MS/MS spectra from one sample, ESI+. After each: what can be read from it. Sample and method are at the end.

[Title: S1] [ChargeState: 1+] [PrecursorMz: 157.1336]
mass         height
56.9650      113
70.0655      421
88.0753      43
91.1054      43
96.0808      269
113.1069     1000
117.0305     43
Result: Small ions: 113.1069 C6H13N2+, 96.0808 C6H10N+, 70.0655 C4H8N+. No formula scored well. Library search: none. RT = 23.8 min

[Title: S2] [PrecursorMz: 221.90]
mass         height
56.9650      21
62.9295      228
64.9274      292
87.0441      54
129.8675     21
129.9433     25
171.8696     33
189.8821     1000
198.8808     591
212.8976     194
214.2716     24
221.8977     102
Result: Reads as inorganic or metal-containing ion. (p = 0.80). RT = 24.0 min

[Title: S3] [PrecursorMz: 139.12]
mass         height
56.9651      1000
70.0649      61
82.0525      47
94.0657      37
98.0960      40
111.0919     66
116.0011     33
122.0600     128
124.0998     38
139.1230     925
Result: No formula scored well. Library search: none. RT = 23.8 min

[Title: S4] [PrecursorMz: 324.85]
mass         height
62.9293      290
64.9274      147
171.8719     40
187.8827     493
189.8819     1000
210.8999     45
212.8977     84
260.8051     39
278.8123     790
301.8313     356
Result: Reads as inorganic or metal-containing ion. (p = 0.80). RT = 23.9 min

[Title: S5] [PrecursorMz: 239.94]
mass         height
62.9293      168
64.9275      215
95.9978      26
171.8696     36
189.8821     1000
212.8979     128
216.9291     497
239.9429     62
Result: Reads as inorganic or metal-containing ion. (p = 0.80). RT = 24.0 min

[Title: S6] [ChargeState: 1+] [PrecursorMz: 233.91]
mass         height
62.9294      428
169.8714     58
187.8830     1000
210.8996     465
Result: Reads as inorganic or metal-containing ion. (p = 0.80). RT = 24.0 min

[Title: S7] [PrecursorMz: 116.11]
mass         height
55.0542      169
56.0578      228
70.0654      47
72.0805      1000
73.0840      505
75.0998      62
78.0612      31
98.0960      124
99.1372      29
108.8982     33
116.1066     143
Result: No formula scored well. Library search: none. RT = 24.0 min

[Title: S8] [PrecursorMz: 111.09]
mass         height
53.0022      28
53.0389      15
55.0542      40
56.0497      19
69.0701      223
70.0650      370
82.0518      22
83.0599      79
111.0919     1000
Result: Small ions: 83.0599 C4H7N2+, 70.0650 C4H8N+, 69.0701 C5H9+, 56.0497 C3H6N+, 55.0542 C4H7+. No formula scored well. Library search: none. RT = 23.9 min

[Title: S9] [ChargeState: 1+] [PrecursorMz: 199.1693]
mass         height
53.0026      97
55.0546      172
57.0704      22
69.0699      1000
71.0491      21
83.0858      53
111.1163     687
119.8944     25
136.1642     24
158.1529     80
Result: Small ions: 83.0858 C6H11+, 69.0699 C5H9+, 55.0546 C4H7+. No formula scored well. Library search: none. RT = 23.8 min

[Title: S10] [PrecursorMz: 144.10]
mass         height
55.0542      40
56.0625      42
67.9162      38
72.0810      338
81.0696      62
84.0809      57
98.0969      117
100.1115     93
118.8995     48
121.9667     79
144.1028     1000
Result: Small ions: 81.0696 C6H9+, 72.0810 C4H10N+, 55.0542 C4H7+. No formula scored well. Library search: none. RT = 23.8 min

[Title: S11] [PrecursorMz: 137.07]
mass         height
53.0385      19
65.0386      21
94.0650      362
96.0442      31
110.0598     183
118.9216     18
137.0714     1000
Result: Small ions: 110.0598 C6H8NO+, 96.0442 C5H6NO+, 94.0650 C6H8N+, 65.0386 C5H5+, 53.0385 C4H5+. No formula scored well. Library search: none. RT = 24.0 min

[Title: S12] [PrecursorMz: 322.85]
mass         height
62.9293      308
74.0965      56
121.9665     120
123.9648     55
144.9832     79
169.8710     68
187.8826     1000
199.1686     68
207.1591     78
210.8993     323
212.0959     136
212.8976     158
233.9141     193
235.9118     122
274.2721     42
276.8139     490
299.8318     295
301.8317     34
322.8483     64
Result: Reads as inorganic or metal-containing ion. (p = 0.80). RT = 23.9 min

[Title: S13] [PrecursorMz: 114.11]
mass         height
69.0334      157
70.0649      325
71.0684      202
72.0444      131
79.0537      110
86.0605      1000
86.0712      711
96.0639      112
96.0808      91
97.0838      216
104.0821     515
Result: No formula scored well. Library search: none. RT = 23.9 min

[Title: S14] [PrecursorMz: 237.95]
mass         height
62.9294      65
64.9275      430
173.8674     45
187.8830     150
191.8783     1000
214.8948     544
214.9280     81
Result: Reads as inorganic or metal-containing ion. (p = 0.80). RT = 24.0 min

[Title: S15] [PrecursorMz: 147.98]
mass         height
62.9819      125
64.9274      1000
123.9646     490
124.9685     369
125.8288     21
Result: Reads as inorganic or metal-containing ion. (p = 0.80). RT = 23.8 min

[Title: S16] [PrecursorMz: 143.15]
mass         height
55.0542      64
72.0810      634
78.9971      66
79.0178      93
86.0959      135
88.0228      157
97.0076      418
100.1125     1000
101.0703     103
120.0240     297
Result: Possibly a dimer of the ion at 72.0810. No formula scored well. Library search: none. RT = 24.0 min

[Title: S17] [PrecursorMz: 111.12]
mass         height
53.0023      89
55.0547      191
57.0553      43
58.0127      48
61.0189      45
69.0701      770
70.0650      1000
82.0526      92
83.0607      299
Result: No formula scored well. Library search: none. RT = 23.9 min

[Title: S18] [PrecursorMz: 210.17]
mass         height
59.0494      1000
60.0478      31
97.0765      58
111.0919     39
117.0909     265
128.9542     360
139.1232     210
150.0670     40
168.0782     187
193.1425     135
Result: Small ions: 139.1232 C8H15N2+, 97.0765 C5H9N2+. No formula scored well. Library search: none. RT = 23.8 min

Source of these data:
Organism: Homo sapiens
Acquired on: Q Exactive
Material: urine
Extract: chloroform/methanol/water (1:3:1)
Smoking: NonSmoker
Method: pHILIC, Q Exactive, positive mode MS/MS
Clinical group: resistant hypertension patients
Project: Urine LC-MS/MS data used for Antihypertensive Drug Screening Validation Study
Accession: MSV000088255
